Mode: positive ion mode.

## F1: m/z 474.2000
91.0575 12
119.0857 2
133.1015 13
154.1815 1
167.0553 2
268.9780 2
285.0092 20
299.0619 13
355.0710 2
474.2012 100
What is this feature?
Reads as siloxane background ion. RT 298 s.

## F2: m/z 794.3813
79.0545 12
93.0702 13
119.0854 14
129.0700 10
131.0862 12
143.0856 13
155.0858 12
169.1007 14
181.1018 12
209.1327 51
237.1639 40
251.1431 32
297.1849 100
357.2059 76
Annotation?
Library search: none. No confident formula. Fragments with one fitting formula: 169.1007 C13H13+, 155.0858 C12H11+, 143.0856 C11H11+, 131.0862 C10H11+, 129.0700 C10H9+, 119.0854 C9H11+, 93.0702 C7H9+, 79.0545 C6H7+. RT 297 s.

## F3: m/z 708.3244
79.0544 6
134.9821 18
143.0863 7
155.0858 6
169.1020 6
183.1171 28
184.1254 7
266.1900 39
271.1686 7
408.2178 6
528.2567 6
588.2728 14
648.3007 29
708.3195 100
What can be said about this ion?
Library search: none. No confident formula. Mass differences fit C2H4O2 to 648.3007. Fragments with one fitting formula: 169.1020 C13H13+, 155.0858 C12H11+, 143.0863 C11H11+, 79.0544 C6H7+. RT 296 s.

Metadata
Organism or sample type: Cucumis melo (melon)
MS platform: Q Exactive
Study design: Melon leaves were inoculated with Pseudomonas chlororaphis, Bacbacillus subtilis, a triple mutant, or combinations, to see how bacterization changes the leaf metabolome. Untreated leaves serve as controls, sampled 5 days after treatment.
Treatment: co-inoculation Pseudomonas chlororaphis 1606 + Bacillus subtilis 3610
Time: 5 days
Material: leaves
Project: bacterized leaves
